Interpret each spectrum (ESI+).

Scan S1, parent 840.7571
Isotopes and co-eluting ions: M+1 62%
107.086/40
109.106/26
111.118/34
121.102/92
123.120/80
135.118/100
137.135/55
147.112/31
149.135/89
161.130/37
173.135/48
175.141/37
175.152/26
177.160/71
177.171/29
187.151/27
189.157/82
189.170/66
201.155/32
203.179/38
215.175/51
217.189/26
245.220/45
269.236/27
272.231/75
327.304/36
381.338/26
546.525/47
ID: Ion formula probably C58H98NO2+. Much of the strong signal is not assigned to this ion. tR 531 s. Collision energy 20.

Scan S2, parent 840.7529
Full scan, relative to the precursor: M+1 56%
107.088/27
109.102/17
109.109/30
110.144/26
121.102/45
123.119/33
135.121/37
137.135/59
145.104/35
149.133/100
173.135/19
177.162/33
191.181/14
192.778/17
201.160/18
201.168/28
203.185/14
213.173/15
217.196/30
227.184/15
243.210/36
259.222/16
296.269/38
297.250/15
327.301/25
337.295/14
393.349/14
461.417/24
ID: Fragments with one fitting formula: 149.133 C11H17+, 109.102 C8H13+. No confident formula. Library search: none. tR 533 s. Collision energy 20.

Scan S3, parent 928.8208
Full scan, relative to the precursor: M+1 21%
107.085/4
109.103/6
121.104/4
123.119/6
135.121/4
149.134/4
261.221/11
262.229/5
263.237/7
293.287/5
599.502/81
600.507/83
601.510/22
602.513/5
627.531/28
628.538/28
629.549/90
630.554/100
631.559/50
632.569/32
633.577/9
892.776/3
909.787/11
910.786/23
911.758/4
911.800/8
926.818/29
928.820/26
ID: Ion formula C59H108NO6+; adduct and structure open. What was isolated is the M+2 isotope of that ion. tR 531 s. Collision energy 20.

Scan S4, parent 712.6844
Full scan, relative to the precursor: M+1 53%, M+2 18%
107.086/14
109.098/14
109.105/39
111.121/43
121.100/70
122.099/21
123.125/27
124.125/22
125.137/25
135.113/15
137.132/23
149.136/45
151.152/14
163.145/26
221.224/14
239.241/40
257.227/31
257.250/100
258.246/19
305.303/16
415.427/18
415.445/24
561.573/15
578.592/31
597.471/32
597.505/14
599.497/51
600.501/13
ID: Ion formula probably C44H90NO5+. This scan alone may not settle the call. Much of the strong signal is not assigned to this ion. tR 531 s. Collision energy 20.

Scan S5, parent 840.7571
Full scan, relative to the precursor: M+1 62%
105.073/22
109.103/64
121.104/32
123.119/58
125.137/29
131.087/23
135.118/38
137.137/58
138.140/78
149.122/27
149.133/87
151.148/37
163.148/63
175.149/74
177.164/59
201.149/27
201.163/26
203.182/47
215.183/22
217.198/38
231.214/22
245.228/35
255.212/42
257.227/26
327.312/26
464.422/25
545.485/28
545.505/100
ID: Fragments with one fitting formula: 151.148 C11H19+, 149.133 C11H17+, 131.087 C10H11+. No confident formula. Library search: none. tR 532 s. Collision energy 20.

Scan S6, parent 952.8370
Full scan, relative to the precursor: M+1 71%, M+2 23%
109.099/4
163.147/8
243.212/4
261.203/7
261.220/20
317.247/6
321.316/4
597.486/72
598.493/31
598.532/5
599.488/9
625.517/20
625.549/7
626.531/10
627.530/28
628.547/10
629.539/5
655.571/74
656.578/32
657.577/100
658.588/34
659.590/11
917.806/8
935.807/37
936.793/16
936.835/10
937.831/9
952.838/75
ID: Ion formula C61H110NO6+; adduct and structure open. tR 537 s. Collision energy 20.
Peak assignments: 952.838 C61H110NO6+ (precursor); 935.807 C61H107O6+; 917.806 C61H105O5+; 658.588 C43H78O4+•; 656.578 C43H76O4+•; 655.571 C43H75O4+; 628.547 C41H72O4+•; 597.486 C39H65O4+; 321.316 C22H41O+; 317.247 C21H33O2+

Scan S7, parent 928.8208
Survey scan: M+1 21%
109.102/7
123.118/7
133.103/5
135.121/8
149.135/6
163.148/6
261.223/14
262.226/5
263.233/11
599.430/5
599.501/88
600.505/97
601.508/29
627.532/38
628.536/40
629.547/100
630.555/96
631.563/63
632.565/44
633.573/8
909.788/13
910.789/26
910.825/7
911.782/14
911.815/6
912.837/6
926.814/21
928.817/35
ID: Ion formula C59H108NO6+; adduct and structure open. What was isolated is the M+2 isotope of that ion. tR 531 s. Collision energy 20.

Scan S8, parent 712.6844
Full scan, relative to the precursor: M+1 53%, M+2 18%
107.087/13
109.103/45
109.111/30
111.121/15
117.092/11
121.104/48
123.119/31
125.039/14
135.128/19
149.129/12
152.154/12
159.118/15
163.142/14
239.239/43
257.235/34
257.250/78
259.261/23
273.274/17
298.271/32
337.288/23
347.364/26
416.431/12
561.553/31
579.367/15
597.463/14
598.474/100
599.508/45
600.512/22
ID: Ion formula probably C44H90NO5+. This scan alone may not settle the call. Much of the strong signal is not assigned to this ion. tR 532 s. Collision energy 20.

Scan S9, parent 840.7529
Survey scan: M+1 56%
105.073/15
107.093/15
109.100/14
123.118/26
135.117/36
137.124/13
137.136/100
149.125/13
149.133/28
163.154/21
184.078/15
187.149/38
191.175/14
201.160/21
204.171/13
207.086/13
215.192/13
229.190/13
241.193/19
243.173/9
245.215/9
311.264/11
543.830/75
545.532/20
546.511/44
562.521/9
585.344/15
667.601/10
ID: Fragments with one fitting formula: 149.133 C11H17+, 123.118 C9H15+. No confident formula. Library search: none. tR 534 s. Collision energy 20.

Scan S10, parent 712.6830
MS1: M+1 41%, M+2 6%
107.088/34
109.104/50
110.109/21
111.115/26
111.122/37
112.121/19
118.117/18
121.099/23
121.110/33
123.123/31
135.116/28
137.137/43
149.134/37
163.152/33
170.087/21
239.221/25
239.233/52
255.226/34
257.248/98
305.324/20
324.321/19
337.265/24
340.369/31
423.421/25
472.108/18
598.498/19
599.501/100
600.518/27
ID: Ion formula probably C44H90NO5+. This scan alone may not settle the call. Much of the strong signal is not assigned to this ion. tR 533 s. Collision energy 20.

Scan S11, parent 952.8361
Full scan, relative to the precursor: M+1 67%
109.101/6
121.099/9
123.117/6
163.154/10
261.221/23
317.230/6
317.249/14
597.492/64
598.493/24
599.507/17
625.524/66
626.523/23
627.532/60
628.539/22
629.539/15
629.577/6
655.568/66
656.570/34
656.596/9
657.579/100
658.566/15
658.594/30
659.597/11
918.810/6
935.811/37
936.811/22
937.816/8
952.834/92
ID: Ion formula C61H110NO6+; adduct and structure open. tR 535 s. Collision energy 20.
Peak assignments: 952.834 C61H110NO6+ (precursor); 936.811 C60H106NO6+; 935.811 C61H107O6+; 658.594 C43H78O4+•; 655.568 C43H75O4+; 625.524 C41H69O4+; 599.507 C39H67O4+; 597.492 C39H65O4+; 317.249 C21H33O2+; 317.230 C24H29+; 261.221 C18H29O+; 123.117 C9H15+; 109.101 C8H13+

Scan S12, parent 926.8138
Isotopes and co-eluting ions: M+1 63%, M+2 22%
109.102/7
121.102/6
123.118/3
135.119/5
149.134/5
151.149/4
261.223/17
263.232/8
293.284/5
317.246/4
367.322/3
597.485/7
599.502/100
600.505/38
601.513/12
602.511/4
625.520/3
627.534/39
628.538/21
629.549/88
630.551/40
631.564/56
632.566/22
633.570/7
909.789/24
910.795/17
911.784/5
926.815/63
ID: Ion formula C59H108NO6+; adduct and structure open. Class: Glycerolipids. tR 532 s. Collision energy 20.
Peak assignments: 926.815 C59H108NO6+ (precursor); 910.795 C58H104NO6+; 909.789 C59H105O6+; 631.564 C41H75O4+; 629.549 C41H73O4+; 627.534 C41H71O4+; 601.513 C38H67NO4+•; 293.284 C20H37O+; 261.223 C18H29O+; 109.102 C8H13+

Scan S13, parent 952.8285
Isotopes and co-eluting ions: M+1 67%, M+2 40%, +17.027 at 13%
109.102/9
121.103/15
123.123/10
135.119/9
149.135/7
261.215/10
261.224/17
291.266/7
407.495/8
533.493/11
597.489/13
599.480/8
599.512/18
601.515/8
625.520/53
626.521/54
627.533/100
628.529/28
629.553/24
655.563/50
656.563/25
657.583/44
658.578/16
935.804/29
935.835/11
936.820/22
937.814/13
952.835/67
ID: Ion formula C61H110NO6+; adduct and structure open. Class: Glycerolipids. tR 533 s. Collision energy 20.
Peak assignments: 952.835 C61H110NO6+ (precursor); 937.814 C60H107NO6+•; 936.820 C61H108O6+•; 935.835 C61H109NO5+•; 935.804 C61H107O6+; 658.578 C42H76NO4+; 657.583 C43H77O4+; 656.563 C42H74NO4+; 629.553 C41H73O4+; 628.529 C40H70NO4+; 626.521 C40H68NO4+; 625.520 C41H69O4+; 597.489 C39H65O4+; 533.493 C35H65O3+; 261.224 C18H29O+; 109.102 C8H13+

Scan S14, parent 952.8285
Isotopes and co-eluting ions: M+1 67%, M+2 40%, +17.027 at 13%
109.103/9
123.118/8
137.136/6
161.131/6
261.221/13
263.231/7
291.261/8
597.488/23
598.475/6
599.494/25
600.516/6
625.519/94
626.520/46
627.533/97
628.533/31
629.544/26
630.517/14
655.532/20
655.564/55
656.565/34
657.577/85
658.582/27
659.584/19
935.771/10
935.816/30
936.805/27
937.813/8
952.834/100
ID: Ion formula C61H110NO6+; adduct and structure open. This scan alone may not settle the call. tR 533 s. Collision energy 20.
Peak assignments: 952.834 C61H110NO6+ (precursor); 936.805 C60H106NO6+; 935.816 C61H107O6+; 656.565 C42H74NO4+; 655.532 C42H71O5+; 629.544 C40H71NO4+•; 625.519 C41H69O4+; 599.494 C38H65NO4+•; 597.488 C39H65O4+; 261.221 C18H29O+; 123.118 C9H15+

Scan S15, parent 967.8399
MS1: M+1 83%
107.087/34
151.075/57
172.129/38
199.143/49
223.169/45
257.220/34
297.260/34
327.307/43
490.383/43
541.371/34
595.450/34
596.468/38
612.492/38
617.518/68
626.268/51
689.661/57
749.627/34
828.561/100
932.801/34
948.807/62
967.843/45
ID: Ion formula C61H111N2O6+; adduct and structure open. Another ion of the same compound would help confirm this. tR 532 s. Collision energy 20.

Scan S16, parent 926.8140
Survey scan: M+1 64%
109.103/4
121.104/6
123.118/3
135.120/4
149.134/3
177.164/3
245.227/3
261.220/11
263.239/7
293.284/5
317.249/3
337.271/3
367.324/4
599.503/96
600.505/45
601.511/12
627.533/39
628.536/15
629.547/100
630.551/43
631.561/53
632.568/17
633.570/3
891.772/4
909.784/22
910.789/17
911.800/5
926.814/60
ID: Ion formula C59H108NO6+; adduct and structure open. Class: Glycerolipids. tR 531 s. Collision energy 20.
Peak assignments: 926.814 C59H108NO6+ (precursor); 910.789 C58H104NO6+; 632.568 C40H74NO4+; 601.511 C38H67NO4+•; 599.503 C39H67O4+; 367.324 C23H43O3+; 293.284 C20H37O+; 263.239 C18H31O+; 109.103 C8H13+

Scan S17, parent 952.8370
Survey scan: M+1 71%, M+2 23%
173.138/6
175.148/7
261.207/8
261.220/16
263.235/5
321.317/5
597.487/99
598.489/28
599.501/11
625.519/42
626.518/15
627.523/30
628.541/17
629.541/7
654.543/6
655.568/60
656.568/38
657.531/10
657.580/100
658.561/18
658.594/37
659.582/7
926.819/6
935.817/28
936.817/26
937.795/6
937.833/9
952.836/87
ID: Ion formula C61H110NO6+; adduct and structure open. tR 537 s. Collision energy 20.
Peak assignments: 952.836 C61H110NO6+ (precursor); 936.817 C61H108O6+•; 926.819 C59H108NO6+; 658.594 C43H78O4+•; 657.531 C41H71NO5+•; 656.568 C42H74NO4+; 655.568 C43H75O4+; 628.541 C41H72O4+•; 627.523 C40H69NO4+•; 626.518 C40H68NO4+; 625.519 C41H69O4+; 597.487 C39H65O4+; 321.317 C22H41O+; 261.207 C14H29O4+; 175.148 C13H19+

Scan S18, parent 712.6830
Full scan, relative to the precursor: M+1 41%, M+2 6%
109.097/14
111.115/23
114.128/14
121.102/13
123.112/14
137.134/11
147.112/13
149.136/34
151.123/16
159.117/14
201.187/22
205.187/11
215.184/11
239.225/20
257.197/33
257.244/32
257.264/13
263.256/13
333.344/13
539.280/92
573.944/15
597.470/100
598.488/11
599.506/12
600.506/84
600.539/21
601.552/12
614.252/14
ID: Ion formula probably C44H90NO5+. This scan alone may not settle the call. Much of the strong signal is not assigned to this ion. tR 534 s. Collision energy 20.

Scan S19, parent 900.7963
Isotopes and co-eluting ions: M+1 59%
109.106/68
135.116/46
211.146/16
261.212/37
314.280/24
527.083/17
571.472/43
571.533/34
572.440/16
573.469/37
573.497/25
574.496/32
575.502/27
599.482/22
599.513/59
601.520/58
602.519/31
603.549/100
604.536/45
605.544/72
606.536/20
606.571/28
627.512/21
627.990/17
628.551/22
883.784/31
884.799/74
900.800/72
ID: Ion formula probably C57H106NO6+. tR 533 s. Collision energy 20.
Peak assignments: 900.800 C57H106NO6+ (precursor); 883.784 C57H103O6+; 628.551 C37H74NO6+; 605.544 C38H71NO4+•; 604.536 C38H70NO4+; 602.519 C38H68NO4+; 601.520 C39H69O4+; 575.502 C37H67O4+; 574.496 C37H66O4+•; 571.533 C35H71O5+; 571.472 C37H63O4+

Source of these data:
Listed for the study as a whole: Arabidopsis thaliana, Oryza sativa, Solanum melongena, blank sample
Acquired on: Waters XEVO-G2QTOF
Study: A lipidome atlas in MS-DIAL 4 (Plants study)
